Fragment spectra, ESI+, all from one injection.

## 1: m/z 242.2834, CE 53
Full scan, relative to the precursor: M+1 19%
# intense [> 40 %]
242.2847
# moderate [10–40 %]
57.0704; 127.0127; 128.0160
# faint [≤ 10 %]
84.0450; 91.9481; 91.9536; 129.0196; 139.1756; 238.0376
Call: Composition C16H36N+; not identified further. A better scan would help confirm this. Retention 3.6 min.

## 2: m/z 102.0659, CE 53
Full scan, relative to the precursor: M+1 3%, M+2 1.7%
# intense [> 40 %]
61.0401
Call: Composition C3H8N3O+; not identified further. A better scan would help confirm this. Retention 3.7 min.

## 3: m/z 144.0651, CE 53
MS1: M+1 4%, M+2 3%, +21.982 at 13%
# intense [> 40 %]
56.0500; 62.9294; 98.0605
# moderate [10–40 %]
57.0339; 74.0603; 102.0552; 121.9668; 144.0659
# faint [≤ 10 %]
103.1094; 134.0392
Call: Main product ions: 102.0552 C4H8NO2+, 98.0605 C5H8NO+, 74.0603 C3H8NO+, 57.0339 C3H5O+, 56.0500 C3H6N+. Tentative composition C6H10NO3+. Retention 3.8 min.
Chance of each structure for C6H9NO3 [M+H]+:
- 2,5-dimethyl-4,5-dihydro-1,3-oxazole-4-carboxylic acid, CC1=NC(C(=O)O)C(C)O1: 18%
- CC1=NC(C(=O)O)CCO1 (in silico): 7%
- O=C1CCCC(C(=O)O)N1: 4%
- not listed: 71%

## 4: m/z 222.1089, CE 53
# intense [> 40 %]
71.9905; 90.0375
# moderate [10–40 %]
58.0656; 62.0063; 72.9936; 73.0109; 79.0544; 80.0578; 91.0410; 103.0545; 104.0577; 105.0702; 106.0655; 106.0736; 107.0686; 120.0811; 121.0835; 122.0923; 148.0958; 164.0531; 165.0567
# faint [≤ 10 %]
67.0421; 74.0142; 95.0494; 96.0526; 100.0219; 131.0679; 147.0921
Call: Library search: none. Formula: undetermined. The spectrum may be mixed. Retention 3.8 min.

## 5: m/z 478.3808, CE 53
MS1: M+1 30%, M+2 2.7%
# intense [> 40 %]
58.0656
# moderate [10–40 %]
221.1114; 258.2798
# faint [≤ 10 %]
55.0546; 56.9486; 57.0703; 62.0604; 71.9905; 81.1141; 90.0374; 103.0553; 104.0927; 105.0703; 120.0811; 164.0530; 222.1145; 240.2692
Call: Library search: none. Tentative formulas, best first: C28H52N3OS+ (85% of fragment height). Retention 3.8 min.

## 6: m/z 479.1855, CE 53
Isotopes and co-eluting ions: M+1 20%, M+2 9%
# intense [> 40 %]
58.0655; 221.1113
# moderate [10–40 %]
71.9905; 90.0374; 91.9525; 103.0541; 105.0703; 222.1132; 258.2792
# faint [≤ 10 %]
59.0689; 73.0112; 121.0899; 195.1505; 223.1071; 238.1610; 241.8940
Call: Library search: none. Formula: undetermined. Retention 3.9 min.

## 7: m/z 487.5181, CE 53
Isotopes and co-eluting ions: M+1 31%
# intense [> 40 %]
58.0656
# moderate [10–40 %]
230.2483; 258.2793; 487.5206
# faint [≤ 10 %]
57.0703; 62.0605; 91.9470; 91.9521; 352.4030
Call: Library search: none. Formula: undetermined. Retention 3.9 min.

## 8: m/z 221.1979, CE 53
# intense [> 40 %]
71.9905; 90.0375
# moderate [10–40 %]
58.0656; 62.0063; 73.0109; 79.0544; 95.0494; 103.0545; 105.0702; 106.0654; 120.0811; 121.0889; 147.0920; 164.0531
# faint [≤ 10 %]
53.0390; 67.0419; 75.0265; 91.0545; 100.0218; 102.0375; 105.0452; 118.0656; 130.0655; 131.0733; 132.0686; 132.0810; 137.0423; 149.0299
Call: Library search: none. Formula: undetermined. The spectrum may be mixed. Retention 3.9 min.

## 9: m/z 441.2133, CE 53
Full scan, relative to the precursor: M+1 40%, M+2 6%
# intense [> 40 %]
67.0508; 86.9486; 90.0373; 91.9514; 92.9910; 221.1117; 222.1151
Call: Composition C24H33N4S2+; not identified further. This ion alone may not settle the call. Some main peaks are unassigned, so the spectrum may be mixed. Retention 4.0 min.

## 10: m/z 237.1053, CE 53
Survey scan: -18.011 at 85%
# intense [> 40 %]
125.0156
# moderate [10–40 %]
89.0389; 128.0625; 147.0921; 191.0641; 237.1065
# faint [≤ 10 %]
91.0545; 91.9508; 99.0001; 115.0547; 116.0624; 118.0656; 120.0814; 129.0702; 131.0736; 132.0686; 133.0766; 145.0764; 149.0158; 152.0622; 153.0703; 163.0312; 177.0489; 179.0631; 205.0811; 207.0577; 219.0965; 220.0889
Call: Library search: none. Formula: undetermined. Precursor loses C2H6O to 191.0641. Retention 4.2 min.

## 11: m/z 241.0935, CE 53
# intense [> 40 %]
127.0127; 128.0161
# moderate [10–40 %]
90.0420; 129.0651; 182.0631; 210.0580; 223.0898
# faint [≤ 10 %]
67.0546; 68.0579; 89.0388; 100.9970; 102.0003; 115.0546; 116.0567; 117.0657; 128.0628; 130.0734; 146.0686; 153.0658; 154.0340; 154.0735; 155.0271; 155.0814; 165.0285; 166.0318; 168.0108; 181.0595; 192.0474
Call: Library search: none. Formula: undetermined. The spectrum may be mixed. Retention 4.2 min.

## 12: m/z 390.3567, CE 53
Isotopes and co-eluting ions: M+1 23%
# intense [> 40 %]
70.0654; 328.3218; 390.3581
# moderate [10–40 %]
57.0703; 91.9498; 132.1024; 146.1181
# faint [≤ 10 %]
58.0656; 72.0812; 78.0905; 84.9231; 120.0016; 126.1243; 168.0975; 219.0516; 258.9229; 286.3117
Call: Fragments: 328.3218 C20H42NO2+, 286.3117 C18H40NO+, 146.1181 C7H16NO2+, 132.1024 C6H14NO2+, 70.0654 C4H8N+, 57.0703 C4H9+. Tentative composition C22H48NO4+. Retention 4.3 min.

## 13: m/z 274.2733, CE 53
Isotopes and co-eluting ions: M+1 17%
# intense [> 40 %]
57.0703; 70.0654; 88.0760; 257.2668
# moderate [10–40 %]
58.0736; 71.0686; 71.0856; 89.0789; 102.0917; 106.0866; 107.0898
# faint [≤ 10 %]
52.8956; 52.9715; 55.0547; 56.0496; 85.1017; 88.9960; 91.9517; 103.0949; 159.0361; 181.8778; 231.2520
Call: Tentatively Lauryldiethanolamine, CCCCCCCCCCCCN(CCO)CCO or a related isomer (C16H35NO2, [M+H]+). Retention 4.4 min.
Chance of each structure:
- Lauryldiethanolamine, CCCCCCCCCCCCN(CCO)CCO as [M+H]+: 33%
- Palmitic acid, CCCCCCCCCCCCCCCC(=O)O as [M+NH4]+: 8%
- not listed: 59%

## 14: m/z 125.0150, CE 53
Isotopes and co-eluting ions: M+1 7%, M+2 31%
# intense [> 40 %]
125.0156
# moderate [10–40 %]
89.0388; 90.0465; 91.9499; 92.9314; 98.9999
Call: Ion C7H6Cl+, likely [M+H]+ of C7H5Cl; structure open. Retention 4.4 min.

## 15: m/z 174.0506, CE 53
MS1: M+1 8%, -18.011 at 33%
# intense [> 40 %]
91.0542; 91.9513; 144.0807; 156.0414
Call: Tentative composition C5H8N3O4+. Some main peaks are unassigned, so the spectrum may be mixed. Retention 4.5 min.

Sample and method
Sample origin: Rattus norvegicus
MS platform: Thermo Q Exactive Orbitrap
Sample metadata: dose: 15 mg/kg/day; time: 3 weeks treatment; health: control (group housed); material: serum; treatment: fluoxetine; group: Control
Dataset: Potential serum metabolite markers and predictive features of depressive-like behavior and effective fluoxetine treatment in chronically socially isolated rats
